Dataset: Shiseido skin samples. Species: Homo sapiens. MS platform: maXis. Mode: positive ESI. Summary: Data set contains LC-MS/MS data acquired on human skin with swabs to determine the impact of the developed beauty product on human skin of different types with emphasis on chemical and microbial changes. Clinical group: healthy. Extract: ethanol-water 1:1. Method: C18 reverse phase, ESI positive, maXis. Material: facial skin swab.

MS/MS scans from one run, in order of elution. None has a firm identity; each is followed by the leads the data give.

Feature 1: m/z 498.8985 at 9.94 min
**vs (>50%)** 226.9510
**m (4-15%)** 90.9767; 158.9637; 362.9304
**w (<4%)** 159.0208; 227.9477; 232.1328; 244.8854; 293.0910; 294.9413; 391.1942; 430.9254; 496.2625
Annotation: Likely inorganic or metal-containing ion. Confidence 0.80.

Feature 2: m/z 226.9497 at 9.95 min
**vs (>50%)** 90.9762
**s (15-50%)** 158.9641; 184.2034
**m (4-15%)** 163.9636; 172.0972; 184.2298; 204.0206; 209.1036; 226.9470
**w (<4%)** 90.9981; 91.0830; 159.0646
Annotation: Likely salt cluster ion: C3H3O6Na4+. This scan alone may not settle the call. Confidence 0.94.

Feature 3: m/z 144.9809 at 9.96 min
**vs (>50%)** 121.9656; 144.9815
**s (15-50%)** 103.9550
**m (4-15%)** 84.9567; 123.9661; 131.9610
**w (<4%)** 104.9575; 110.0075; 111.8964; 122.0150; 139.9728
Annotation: Likely inorganic or metal-containing ion. Confidence 0.80.

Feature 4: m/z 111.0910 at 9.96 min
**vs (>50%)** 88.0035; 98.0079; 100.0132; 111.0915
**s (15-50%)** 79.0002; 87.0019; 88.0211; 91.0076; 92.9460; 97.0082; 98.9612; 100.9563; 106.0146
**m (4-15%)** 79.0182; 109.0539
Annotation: Ion formula probably C6H11N2+. This scan alone may not settle the call. Much of the strong signal is not assigned to this ion.

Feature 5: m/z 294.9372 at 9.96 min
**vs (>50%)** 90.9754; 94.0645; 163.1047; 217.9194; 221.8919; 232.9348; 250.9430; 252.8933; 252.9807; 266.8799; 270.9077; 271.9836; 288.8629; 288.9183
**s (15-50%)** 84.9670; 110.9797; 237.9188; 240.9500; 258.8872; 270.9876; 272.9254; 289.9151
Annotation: Likely inorganic or metal-containing ion. This scan alone may not settle the call. Confidence 0.78.

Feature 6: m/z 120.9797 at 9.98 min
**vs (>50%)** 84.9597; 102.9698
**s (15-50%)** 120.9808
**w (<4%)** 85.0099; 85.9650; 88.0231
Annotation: Neutral losses: H2O to 102.9698, 2 H2O to 84.9597. No confident formula. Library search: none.

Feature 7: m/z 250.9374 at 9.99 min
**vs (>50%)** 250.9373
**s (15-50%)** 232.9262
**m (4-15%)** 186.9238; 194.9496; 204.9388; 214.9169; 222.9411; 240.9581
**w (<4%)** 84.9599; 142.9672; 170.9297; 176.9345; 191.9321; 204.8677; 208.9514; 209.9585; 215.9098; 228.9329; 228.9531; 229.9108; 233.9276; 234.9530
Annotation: Ion formula probably C4H5NaO7PS+. This scan alone may not settle the call. Confidence 0.73.
Peaks: 250.9373 = C4H5NaO7PS+ (precursor) | 232.9262 = C4H3NaO6PS+ (H2O lost) | 186.9238 = C3HNaO4PS+ (CH2O2 + H2O lost) | 170.9297 = C3HNaO3PS+ (CH4O4 lost)

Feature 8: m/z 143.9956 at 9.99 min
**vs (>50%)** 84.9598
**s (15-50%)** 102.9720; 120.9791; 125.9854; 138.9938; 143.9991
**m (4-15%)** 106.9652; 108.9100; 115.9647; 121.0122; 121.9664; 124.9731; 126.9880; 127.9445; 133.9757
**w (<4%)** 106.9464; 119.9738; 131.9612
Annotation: Likely inorganic or metal-containing ion. Confidence 0.80.

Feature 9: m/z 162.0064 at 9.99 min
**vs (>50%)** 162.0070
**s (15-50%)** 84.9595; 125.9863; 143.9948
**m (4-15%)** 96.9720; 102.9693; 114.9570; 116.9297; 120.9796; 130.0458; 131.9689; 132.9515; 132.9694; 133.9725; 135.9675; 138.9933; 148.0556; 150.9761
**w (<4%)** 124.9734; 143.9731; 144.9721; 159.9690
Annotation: Likely inorganic or metal-containing ion. This scan alone may not settle the call. Confidence 0.69.

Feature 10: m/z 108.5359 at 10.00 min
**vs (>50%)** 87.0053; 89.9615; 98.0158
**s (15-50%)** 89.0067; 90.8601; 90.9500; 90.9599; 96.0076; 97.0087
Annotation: Likely inorganic or metal-containing ion. This scan alone may not settle the call. Confidence 0.74.

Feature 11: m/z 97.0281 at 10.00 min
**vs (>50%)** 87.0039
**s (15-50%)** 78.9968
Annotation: Ion formula probably C5H5O2+. This scan alone may not settle the call. Much of the strong signal is not assigned to this ion.

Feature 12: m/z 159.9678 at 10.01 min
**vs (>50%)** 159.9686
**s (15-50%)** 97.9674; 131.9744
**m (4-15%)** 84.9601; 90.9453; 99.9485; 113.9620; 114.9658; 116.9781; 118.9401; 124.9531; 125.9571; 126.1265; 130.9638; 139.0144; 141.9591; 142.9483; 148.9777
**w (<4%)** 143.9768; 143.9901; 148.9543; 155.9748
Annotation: Likely inorganic or metal-containing ion. This scan alone may not settle the call. Confidence 0.73.
